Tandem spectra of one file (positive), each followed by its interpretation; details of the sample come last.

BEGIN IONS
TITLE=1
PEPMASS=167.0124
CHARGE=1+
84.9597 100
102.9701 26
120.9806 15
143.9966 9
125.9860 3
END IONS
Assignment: Reads as inorganic or metal-containing ion. (p = 0.80). Retention 193 s.

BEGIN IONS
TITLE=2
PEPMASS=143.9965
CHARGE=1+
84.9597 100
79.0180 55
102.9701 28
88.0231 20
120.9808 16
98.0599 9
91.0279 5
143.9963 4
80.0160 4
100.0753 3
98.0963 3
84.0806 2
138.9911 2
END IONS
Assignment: Reads as calcium adduct ion (CaC3H6NO3+). (p = 0.58). Retention 198 s.

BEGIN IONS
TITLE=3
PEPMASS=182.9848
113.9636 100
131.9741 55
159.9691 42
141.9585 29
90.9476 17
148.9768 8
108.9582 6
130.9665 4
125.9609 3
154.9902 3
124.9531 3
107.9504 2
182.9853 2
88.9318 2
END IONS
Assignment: Reads as inorganic or metal-containing ion. (p = 0.80). Retention 215 s.

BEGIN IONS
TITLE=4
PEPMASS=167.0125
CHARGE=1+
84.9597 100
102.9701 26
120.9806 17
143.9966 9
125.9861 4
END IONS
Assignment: Reads as inorganic or metal-containing ion. (p = 0.80). Retention 216 s.

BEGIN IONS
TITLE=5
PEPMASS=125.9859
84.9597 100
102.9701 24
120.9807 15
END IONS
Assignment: Reads as calcium adduct ion (CaC3H4NO2+). (p = 0.65). Retention 196 s.

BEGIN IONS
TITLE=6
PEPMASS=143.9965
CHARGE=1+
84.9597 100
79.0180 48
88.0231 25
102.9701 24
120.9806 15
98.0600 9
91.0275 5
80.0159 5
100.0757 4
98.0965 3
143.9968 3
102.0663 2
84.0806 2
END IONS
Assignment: Reads as calcium adduct ion (CaC3H6NO3+). (p = 0.58). Retention 213 s.

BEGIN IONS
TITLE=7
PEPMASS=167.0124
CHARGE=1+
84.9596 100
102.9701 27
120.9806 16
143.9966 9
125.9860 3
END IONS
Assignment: Reads as inorganic or metal-containing ion. (p = 0.80). Retention 199 s.

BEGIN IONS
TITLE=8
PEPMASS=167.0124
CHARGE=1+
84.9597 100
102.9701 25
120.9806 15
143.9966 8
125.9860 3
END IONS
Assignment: Reads as inorganic or metal-containing ion. (p = 0.80). Retention 188 s.

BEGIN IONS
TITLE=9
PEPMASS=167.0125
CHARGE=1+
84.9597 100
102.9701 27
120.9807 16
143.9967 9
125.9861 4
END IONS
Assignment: Reads as inorganic or metal-containing ion. (p = 0.80). Retention 210 s.

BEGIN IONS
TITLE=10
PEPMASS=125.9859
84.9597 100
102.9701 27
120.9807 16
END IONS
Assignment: Reads as calcium adduct ion (CaC3H4NO2+). (p = 0.65). Retention 214 s.

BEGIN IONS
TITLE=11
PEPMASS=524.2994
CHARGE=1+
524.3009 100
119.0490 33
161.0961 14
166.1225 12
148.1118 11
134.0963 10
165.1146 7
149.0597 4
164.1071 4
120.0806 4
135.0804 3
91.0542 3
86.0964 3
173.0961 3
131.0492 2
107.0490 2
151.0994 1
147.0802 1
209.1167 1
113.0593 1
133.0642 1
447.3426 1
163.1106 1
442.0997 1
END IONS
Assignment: Formula candidates: C31H42NO6+ (score 0.80, explains 100%). Under C31H42NO6+: main product ions: 173.0961 C12H13O+, 166.1225 C10H16NO+, 164.1071 C10H14NO+, 161.0961 C11H13O+, 149.0597 C9H9O2+, 148.1118 C10H14N+, 135.0804 C9H11O+, 134.0963 C9H12N+, 131.0492 C9H7O+, 120.0806 C8H10N+, 119.0490 C8H7O+, 107.0490 C7H7O+, 91.0542 C7H7+, 86.0964 C5H12N+. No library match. Retention 193 s.

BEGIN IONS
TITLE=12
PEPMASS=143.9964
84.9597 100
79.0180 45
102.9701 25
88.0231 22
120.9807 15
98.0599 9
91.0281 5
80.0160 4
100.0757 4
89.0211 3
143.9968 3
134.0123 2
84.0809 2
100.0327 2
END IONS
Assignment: Reads as calcium adduct ion (CaC3H6NO3+). (p = 0.58). Retention 206 s.

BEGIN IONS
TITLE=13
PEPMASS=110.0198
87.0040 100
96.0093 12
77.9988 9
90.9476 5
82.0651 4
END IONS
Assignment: Reads as magnesium adduct ion (MgC2H4N3O+). This scan alone may not settle the call. (p = 0.90). Retention 197 s.

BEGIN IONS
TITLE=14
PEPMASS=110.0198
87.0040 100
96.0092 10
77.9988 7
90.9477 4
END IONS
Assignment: Reads as magnesium adduct ion (MgC2H4N3O+). (p = 0.92). Retention 208 s.

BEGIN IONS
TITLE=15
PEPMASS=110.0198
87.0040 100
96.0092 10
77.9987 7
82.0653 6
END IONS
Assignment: Reads as magnesium adduct ion (MgC2H4N3O+). This scan alone may not settle the call. (p = 0.90). Retention 191 s.

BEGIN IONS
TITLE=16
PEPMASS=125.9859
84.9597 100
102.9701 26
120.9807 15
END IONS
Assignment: Reads as calcium adduct ion (CaC3H4NO2+). (p = 0.65). Retention 207 s.

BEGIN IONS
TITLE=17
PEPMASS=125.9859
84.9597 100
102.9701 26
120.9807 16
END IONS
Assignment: Reads as calcium adduct ion (CaC3H4NO2+). (p = 0.65). Retention 201 s.

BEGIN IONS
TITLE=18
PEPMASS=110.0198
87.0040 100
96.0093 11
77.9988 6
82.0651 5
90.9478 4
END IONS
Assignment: Reads as magnesium adduct ion (MgC2H4N3O+). This scan alone may not settle the call. (p = 0.90). Retention 202 s.

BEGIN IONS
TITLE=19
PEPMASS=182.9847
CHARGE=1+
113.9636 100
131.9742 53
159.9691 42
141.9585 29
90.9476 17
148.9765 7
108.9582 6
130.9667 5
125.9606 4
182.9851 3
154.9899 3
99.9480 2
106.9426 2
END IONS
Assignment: Reads as inorganic or metal-containing ion. (p = 0.80). Retention 209 s.

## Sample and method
Source: Homo sapiens
Acquired on: Q Exactive
Sample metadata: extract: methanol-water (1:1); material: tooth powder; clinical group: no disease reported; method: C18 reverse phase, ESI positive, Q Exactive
Project: phase2 1000 teeth
